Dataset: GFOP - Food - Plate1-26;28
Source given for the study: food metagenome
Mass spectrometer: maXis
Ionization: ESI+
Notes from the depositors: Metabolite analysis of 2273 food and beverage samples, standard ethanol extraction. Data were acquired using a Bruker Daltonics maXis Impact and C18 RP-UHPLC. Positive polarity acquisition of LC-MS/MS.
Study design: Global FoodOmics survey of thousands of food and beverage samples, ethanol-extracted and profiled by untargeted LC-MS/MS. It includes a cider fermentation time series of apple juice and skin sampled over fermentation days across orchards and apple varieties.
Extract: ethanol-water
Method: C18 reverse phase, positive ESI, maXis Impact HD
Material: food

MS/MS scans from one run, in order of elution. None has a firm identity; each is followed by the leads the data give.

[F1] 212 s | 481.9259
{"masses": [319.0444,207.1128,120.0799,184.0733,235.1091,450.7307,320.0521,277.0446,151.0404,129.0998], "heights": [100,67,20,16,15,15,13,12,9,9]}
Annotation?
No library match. Formula: undetermined.

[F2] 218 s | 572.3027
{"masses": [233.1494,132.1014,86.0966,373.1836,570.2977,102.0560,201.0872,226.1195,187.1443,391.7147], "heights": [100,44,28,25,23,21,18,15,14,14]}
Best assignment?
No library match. Formula: undetermined. Low-mass fragments fit 102.0560 C4H8NO2+, 86.0966 C5H12N+.

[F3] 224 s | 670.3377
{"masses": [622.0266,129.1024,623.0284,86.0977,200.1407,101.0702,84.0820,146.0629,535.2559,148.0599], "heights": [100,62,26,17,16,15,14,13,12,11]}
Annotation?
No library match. Formula: undetermined. Low-mass fragments fit 86.0977 C5H12N+, 84.0820 C5H10N+.

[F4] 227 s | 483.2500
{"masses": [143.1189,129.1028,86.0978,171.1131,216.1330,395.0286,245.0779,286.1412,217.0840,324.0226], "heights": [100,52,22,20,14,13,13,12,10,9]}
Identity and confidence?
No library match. Formula: undetermined. Low-mass fragments fit 143.1189 C7H15N2O+.

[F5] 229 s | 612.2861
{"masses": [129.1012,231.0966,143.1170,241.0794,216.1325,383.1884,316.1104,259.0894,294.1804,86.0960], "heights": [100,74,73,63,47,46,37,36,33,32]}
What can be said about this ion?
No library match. Formula: undetermined. Low-mass fragments fit 86.0960 C5H12N+.

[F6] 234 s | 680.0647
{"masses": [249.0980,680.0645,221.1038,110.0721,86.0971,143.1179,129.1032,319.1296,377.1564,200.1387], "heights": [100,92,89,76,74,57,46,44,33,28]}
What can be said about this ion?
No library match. Formula: undetermined. Low-mass fragments fit 129.1032 C6H13N2O+, 86.0971 C5H12N+.

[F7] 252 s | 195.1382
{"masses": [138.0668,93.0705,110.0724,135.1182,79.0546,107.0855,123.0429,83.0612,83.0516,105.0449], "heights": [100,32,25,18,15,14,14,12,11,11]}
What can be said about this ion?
Best ion formula, uncertain: C12H19O2+. The call may need more than this one scan.

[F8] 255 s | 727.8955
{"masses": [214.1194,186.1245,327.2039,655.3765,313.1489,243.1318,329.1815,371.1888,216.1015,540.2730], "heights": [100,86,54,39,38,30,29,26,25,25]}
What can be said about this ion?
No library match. Formula: undetermined.

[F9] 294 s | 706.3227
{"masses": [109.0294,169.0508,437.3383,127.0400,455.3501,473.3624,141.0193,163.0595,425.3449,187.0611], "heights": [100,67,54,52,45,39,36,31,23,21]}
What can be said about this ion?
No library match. Formula: undetermined. Low-mass fragments fit 141.0193 C6H5O4+, 127.0400 C6H7O3+, 109.0294 C6H5O2+.

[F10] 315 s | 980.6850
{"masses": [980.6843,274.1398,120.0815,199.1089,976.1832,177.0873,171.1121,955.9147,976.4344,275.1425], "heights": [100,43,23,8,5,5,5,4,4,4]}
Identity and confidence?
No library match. Formula: undetermined. Low-mass fragments fit 120.0815 C8H10N+.

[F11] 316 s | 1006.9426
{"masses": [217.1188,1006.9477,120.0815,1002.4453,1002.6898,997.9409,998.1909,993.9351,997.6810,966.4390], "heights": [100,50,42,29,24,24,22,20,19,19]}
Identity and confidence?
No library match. Formula: undetermined. Low-mass fragments fit 120.0815 C8H10N+.

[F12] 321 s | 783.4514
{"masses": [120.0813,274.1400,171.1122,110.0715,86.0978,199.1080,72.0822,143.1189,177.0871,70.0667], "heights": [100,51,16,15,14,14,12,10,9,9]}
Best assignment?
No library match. Formula: undetermined. Low-mass fragments fit 143.1189 C7H15N2O+, 120.0813 C8H10N+, 110.0715 C5H8N3+.

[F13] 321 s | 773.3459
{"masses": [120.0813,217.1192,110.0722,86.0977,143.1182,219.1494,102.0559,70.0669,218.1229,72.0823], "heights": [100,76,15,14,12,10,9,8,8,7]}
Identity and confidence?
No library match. Formula: undetermined. Low-mass fragments fit 120.0813 C8H10N+, 102.0559 C4H8NO2+, 86.0977 C5H12N+.

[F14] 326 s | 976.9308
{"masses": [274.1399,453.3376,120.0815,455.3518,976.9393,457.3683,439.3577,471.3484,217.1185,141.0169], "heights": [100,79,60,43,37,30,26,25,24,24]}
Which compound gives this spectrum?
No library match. Formula: undetermined. Low-mass fragments fit 120.0815 C8H10N+.

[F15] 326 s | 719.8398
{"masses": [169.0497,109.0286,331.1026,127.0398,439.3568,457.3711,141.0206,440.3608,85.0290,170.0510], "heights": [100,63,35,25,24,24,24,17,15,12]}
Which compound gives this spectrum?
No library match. Formula: undetermined. Low-mass fragments fit 127.0398 C6H7O3+, 85.0290 C4H5O2+.

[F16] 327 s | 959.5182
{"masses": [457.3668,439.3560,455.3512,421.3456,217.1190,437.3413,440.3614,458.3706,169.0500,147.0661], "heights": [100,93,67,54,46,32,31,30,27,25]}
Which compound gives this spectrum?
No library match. Formula: undetermined.

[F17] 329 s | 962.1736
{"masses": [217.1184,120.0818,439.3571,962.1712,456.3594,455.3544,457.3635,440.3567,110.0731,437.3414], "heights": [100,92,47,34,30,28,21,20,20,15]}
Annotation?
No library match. Formula: undetermined. Low-mass fragments fit 120.0818 C8H10N+.

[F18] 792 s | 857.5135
{"masses": [283.0189,857.5126,575.5034,576.5066,601.5230,597.4847,284.0215,577.5095,598.4944,263.2375], "heights": [100,28,17,13,11,8,7,6,5,4], "ann": ["C6H13NaO9P+","C43H79NaO13P+ (precursor)","","","C39H69O4+","","","","",""]}
Which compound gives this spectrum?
Ion C43H79NaO13P+, likely [M+Na]+ of C43H79O13P; structure open. Likely class: Glycerophospholipids. This scan alone may not settle the call.
